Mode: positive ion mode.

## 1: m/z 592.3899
{"peaks": [[70.0654,48],[87.0442,116,"C4H7O2+"],[89.0598,1000,"C4H9O2+"],[103.0391,83,"C4H7O3+"],[131.0703,39],[133.0860,635],[177.1122,159,"C8H17O4+"],[279.1338,33],[547.3328,32]]}
-> Likely formula C26H54O13 ([M+NH4]+, ion C26H58NO13+). Likely class: Organooxygen compounds. It comes off at 3.0 min.
Structure candidates for C26H54O13 [M+NH4]+, most likely first: CCOCCOCCOCCOCCOCCOCCOCCOCCOCCOCCOCCOCCO 0.43; OCCOCCOCCOCCOCCOCCCCOCCOCCOCCOCCOCCOCCO 0.05; not listed 0.52

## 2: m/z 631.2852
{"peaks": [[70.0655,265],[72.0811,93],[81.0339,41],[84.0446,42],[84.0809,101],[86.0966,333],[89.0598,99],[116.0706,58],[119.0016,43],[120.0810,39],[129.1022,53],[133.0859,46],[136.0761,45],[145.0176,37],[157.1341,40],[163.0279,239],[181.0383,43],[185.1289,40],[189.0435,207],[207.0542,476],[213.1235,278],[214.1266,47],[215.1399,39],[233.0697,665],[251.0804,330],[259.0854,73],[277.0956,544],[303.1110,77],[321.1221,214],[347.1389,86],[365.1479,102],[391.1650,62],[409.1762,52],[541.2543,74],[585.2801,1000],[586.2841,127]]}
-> Mass differences fit CH2O2 to 585.2801. Small ions: 116.0706 C5H10NO2+, 89.0598 C4H9O2+, 86.0966 C5H12N+, 84.0809 C5H10N+, 72.0811 C4H10N+, 70.0655 C4H8N+. Often a marker: 86.0966 (leucine or isoleucine immonium), 70.0655 (proline immonium); isomers are possible. No confident formula. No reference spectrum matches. It comes off at 3.0 min.

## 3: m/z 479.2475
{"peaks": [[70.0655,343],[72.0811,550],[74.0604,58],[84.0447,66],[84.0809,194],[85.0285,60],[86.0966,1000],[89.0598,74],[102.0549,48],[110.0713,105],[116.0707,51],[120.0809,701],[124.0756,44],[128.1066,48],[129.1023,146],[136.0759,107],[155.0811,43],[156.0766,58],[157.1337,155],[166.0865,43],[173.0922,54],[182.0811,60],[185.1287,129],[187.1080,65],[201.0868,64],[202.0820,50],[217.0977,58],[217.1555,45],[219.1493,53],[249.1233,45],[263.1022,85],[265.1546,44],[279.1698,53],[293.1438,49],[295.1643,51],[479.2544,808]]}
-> Small ions: 156.0766 C6H10N3O2+, 120.0809 C8H10N+, 116.0707 C5H10NO2+, 89.0598 C4H9O2+, 86.0966 C5H12N+, 85.0285 C4H5O2+, 84.0809 C5H10N+, 84.0447 C4H6NO+, 74.0604 C3H8NO+, 72.0811 C4H10N+, 70.0655 C4H8N+. Often a marker: 120.0809 (phenylalanine immonium), 86.0966 (leucine or isoleucine immonium), 84.0809 (lysine or pipecolate immonium); isomers are possible. No confident formula. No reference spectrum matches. It comes off at 3.0 min.

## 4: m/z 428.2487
{"peaks": [[59.0497,68,"C3H7O+"],[70.0655,403],[72.0811,391],[73.0287,46,"C3H5O2+"],[84.0809,199],[86.0965,547],[87.0442,539,"C4H7O2+"],[89.0598,838,"C4H9O2+"],[103.0390,1000,"C4H7O3+"],[103.0753,73,"C5H11O2+"],[115.0754,91,"C6H11O2+"],[116.0710,45],[120.0809,113],[121.0858,69,"C5H13O3+"],[129.1022,120],[131.0704,188,"C6H11O3+"],[133.0860,568],[136.0758,332],[147.0653,123,"C6H11O4+"],[162.0916,67,"C10H12NO+"],[163.0967,53,"C7H15O4+"],[171.1492,92],[173.1288,61],[175.0970,100,"C8H15O4+"],[177.1124,101,"C8H17O4+"],[185.1647,63],[191.0915,77,"C8H15O5+"],[199.1442,93],[229.1548,153],[231.1699,83],[235.1184,44,"C10H19O6+"],[235.1447,140],[273.1228,43],[392.1817,41],[411.2207,44,"C18H35O10+"],[428.2485,202,"C18H38NO10+ precursor"]]}
-> Ion formula probably C18H38NO10+. It comes off at 3.0 min.

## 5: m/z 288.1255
{"peaks": [[55.0547,45,"C4H7+"],[69.0702,48,"C5H9+"],[70.0654,146,"C4H8N+"],[72.0811,78,"C4H10N+"],[79.0544,84,"C6H7+"],[81.0700,41,"C6H9+"],[84.0809,354,"C5H10N+"],[86.0060,76,"C3H4NS+"],[86.0965,320,"C5H12N+"],[88.0394,55,"C3H6NO2+"],[93.0698,48,"C7H9+"],[97.1012,48,"C7H13+"],[105.0699,48,"C8H9+"],[107.0855,217,"C8H11+"],[113.0419,60,"C6H9S+"],[116.0706,69,"C5H10NO2+"],[120.0808,50,"C8H10N+"],[121.1011,41,"C9H13+"],[124.0756,36],[124.1120,46,"C8H14N+"],[128.1069,52,"C7H14NO+"],[129.1022,113],[130.0686,42,"C6H12NS+"],[132.0114,572,"C4H6NO2S+"],[132.1019,36],[139.0576,104,"C8H11S+"],[146.0269,53,"C5H8NO2S+"],[164.0706,50,"C9H10NO2+"],[182.0999,294,"C10H16NS+"],[192.0323,45,"C6H10NO4S+"],[196.1156,69,"C11H18NS+"],[224.1106,156,"C12H18NOS+"],[228.1054,1000,"C11H18NO2S+"],[229.1089,40],[242.1209,594,"C12H20NO2S+"],[288.1260,959,"C13H22NO4S+ precursor"]]}
-> Likely formula C13H21NO4S ([M+H]+, ion C13H22NO4S+). Likely class: Carboxylic acids and derivatives. It comes off at 3.0 min.

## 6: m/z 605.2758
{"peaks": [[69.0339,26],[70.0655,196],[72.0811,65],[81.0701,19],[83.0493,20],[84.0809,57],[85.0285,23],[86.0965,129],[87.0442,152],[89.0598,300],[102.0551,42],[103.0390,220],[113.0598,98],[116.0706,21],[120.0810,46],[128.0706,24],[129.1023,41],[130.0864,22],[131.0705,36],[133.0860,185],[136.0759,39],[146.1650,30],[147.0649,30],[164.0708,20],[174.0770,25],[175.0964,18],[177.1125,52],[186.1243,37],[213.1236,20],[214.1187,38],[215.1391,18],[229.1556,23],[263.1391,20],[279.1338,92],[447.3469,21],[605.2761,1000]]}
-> Small ions: 146.1650 C7H20N3+, 136.0759 C8H10NO+, 131.0705 C6H11O3+, 120.0810 C8H10N+, 116.0706 C5H10NO2+, 103.0390 C4H7O3+, 102.0551 C4H8NO2+, 89.0598 C4H9O2+, 87.0442 C4H7O2+, 86.0965 C5H12N+, 85.0285 C4H5O2+, 84.0809 C5H10N+, 83.0493 C5H7O+, 81.0701 C6H9+, 72.0811 C4H10N+, 70.0655 C4H8N+, 69.0339 C4H5O+. Often a marker: 120.0810 (phenylalanine immonium), 89.0598 (polyethylene glycol unit), 86.0965 (leucine or isoleucine immonium); isomers are possible. Formula candidates: C23H45N2O16+ 0.16. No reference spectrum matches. It comes off at 3.0 min.

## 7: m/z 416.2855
{"peaks": [[70.0655,136],[72.0811,148],[84.0810,95],[86.0965,630],[87.0441,76,"C4H7O2+"],[87.0999,49],[89.0598,1000,"C4H9O2+"],[90.0632,45],[107.0704,36],[116.0708,33],[120.0809,48],[129.1023,58],[131.0705,61,"C6H11O3+"],[132.1019,38],[133.0860,544],[134.0892,38],[143.1180,66],[157.1337,112],[171.1130,52],[177.1123,137,"C8H17O4+"],[185.1286,106],[195.1232,38],[231.1708,79],[239.1488,38],[247.1446,36],[248.1506,36],[257.1497,41],[273.1231,68],[283.1748,42,"C12H27O7+"],[292.1414,97],[399.2593,35]]}
-> Composition C18H42NO9+; not identified further. Likely class: Organooxygen compounds. This scan alone may not settle the call. It comes off at 3.0 min.

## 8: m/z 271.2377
{"peaks": [[70.0654,54,"C4H8N+"],[84.0809,118,"C5H10N+"],[86.0965,110,"C5H12N+"],[98.0965,417,"C6H12N+"],[128.1070,32],[157.1337,1000,"C8H17N2O+"],[158.1176,55,"C8H16NO2+"],[158.1371,42],[271.2377,191,"C15H31N2O2+ precursor"]]}
-> Ion formula probably C15H31N2O2+. It comes off at 3.0 min.

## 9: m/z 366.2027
{"peaks": [[60.0449,60,"C2H6NO+"],[70.0655,86,"C4H8N+"],[72.0811,49,"C4H10N+"],[84.0809,68,"C5H10N+"],[86.0966,245,"C5H12N+"],[87.0554,133,"C3H7N2O+"],[120.0809,452,"C8H10N+"],[129.1022,30],[132.1020,58,"C6H14NO2+"],[144.0809,47,"C10H10N+"],[162.0915,140,"C10H12NO+"],[173.1287,190,"C8H17N2O2+"],[201.1236,35],[207.1130,1000,"C11H15N2O2+"],[208.1163,55],[235.1078,136,"C12H15N2O3+"]]}
-> Likely formula C18H27N3O5 ([M+H]+, ion C18H28N3O5+). Likely class: Polypeptides. It comes off at 3.0 min.
Structure candidates for C18H27N3O5 [M+H]+, most likely first: Ser-Phe-Leu, CC(C)CC(NC(=O)C(Cc1ccccc1)NC(=O)C(N)CO)C(=O)O 0.20; Ser-Phe-Ile, CCC(C)C(NC(=O)C(Cc1ccccc1)NC(=O)C(N)CO)C(=O)O 0.14; not listed 0.66

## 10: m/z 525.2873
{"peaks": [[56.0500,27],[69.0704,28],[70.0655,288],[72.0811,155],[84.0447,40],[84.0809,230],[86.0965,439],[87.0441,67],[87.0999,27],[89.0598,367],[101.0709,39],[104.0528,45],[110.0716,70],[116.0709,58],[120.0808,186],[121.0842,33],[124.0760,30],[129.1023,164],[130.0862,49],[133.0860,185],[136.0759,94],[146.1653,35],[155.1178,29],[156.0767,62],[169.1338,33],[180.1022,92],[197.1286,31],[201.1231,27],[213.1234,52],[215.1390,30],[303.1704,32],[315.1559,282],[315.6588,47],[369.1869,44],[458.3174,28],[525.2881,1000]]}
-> Small ions: 146.1653 C7H20N3+, 136.0759 C8H10NO+, 124.0760 C7H10NO+, 120.0808 C8H10N+, 116.0709 C5H10NO2+, 101.0709 C4H9N2O+, 89.0598 C4H9O2+, 87.0441 C4H7O2+, 86.0965 C5H12N+, 84.0809 C5H10N+, 84.0447 C4H6NO+, 72.0811 C4H10N+, 70.0655 C4H8N+, 69.0704 C5H9+, 56.0500 C3H6N+. Often a marker: 136.0759 (tyrosine immonium), 120.0808 (phenylalanine immonium), 89.0598 (polyethylene glycol unit); isomers are possible. No confident formula. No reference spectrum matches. It comes off at 3.0 min.

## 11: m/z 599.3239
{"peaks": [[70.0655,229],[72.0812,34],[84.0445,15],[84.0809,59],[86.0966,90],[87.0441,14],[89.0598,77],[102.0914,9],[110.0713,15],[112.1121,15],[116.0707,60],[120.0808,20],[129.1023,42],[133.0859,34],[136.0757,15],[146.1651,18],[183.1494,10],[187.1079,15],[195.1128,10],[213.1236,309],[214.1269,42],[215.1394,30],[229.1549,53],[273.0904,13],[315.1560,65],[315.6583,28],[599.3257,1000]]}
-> Small ions: 146.1651 C7H20N3+, 120.0808 C8H10N+, 116.0707 C5H10NO2+, 89.0598 C4H9O2+, 86.0966 C5H12N+, 84.0809 C5H10N+, 72.0812 C4H10N+, 70.0655 C4H8N+. Often a marker: 89.0598 (polyethylene glycol unit), 86.0966 (leucine or isoleucine immonium), 84.0809 (lysine or pipecolate immonium); isomers are possible. No confident formula. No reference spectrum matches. It comes off at 3.0 min.

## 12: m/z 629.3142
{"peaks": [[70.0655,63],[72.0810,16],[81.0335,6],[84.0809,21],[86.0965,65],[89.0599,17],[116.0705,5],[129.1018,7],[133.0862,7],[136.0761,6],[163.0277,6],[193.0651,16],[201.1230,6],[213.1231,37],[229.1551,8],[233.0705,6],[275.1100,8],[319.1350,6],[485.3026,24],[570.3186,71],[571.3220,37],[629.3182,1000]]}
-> Small ions: 136.0761 C8H10NO+, 116.0705 C5H10NO2+, 89.0599 C4H9O2+, 86.0965 C5H12N+, 84.0809 C5H10N+, 72.0810 C4H10N+, 70.0655 C4H8N+. Often a marker: 89.0599 (polyethylene glycol unit), 86.0965 (leucine or isoleucine immonium), 84.0809 (lysine or pipecolate immonium); isomers are possible. No confident formula. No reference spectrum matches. It comes off at 3.1 min.

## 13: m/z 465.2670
{"peaks": [[70.0655,32,"C4H8N+"],[72.0811,15,"C4H10N+"],[84.0446,7,"C4H6NO+"],[84.0809,19,"C5H10N+"],[86.0965,104,"C5H12N+"],[89.0599,11],[110.0714,10,"C5H8N3+"],[116.0705,7,"C5H10NO2+"],[120.0808,77,"C8H10N+"],[124.0756,6,"C7H10NO+"],[129.1020,8,"C6H13N2O+"],[130.0862,7,"C6H12NO2+"],[132.1020,6,"C6H14NO2+"],[136.0757,15,"C8H10NO+"],[141.0658,9,"C6H9N2O2+"],[143.1181,12,"C7H15N2O+"],[156.0767,11,"C6H10N3O2+"],[159.0767,8,"C6H11N2O3+"],[166.0865,10,"C9H12NO2+"],[180.1020,5,"C10H14NO2+"],[187.0713,15,"C7H11N2O4+"],[263.1387,8,"C14H19N2O3+"],[279.1696,15],[336.2159,5],[465.2678,1000,"C21H38N4NaO6+ precursor"]]}
-> Likely formula C21H38N4O6 ([M+Na]+, ion C21H38N4NaO6+). This ion alone may not settle the call. It comes off at 3.1 min.

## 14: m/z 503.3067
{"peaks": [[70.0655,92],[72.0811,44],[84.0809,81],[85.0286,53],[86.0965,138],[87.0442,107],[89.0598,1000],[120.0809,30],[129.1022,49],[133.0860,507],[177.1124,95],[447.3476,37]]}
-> Small ions: 89.0598 C4H9O2+, 87.0442 C4H7O2+, 86.0965 C5H12N+, 85.0286 C4H5O2+, 84.0809 C5H10N+, 70.0655 C4H8N+. Often a marker: 89.0598 (polyethylene glycol unit); isomers are possible. Formula candidates: C23H43N4O8+ 0.09. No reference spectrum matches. It comes off at 3.1 min.

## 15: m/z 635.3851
{"peaks": [[87.0442,160,"C4H7O2+"],[89.0598,1000,"C4H9O2+ from *CCOCCO"],[131.0704,36],[133.0860,488],[177.1123,98,"C8H17O4+ from *CCOCCOCCOCCO"]]}
-> [M+H]+ of C28H58O15, probably HO-PEG14-OH, OCCOCCOCCOCCOCCOCCOCCOCCOCCOCCOCCOCCOCCOCCO. Likely class: Organooxygen compounds. It comes off at 3.2 min.
Structure candidates for C28H58O15 [M+H]+, most likely first: HO-PEG14-OH, OCCOCCOCCOCCOCCOCCOCCOCCOCCOCCOCCOCCOCCOCCO 0.83; not listed 0.17

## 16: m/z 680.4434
{"peaks": [[81.0336,33],[87.0441,234,"C4H7O2+"],[89.0598,1000,"C4H9O2+"],[103.0390,405,"C4H7O3+"],[131.0704,63,"C6H11O3+"],[133.0860,624],[147.0653,57,"C6H11O4+"],[175.0967,36],[177.1122,150,"C8H17O4+"]]}
-> Tentatively OCCOCCOCCOCCOCCOCCOCCCCOCCOCCOCCOCCOCCOCCOCCO or a related isomer (C30H62O15, [M+NH4]+). Likely class: Organooxygen compounds. It comes off at 3.2 min.
Structure candidates for C30H62O15 [M+NH4]+, most likely first: CCOCCOCCOCCOCCOCCOCCOCCOCCOCCOCCOCCOCCOCCOCCO 0.30; OCCOCCOCCOCCOCCOCCOCCCCOCCOCCOCCOCCOCCOCCOCCO 0.17; not listed 0.53

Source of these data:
Species: Homo sapiens
Instrument: Q Exactive
Study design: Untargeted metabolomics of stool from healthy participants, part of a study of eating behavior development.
Material: stool
Extract: ethanol-water (9:1)
Method: C18 RP-UHPLC, Q Exactive, positive mode
Clinical group: healthy
Data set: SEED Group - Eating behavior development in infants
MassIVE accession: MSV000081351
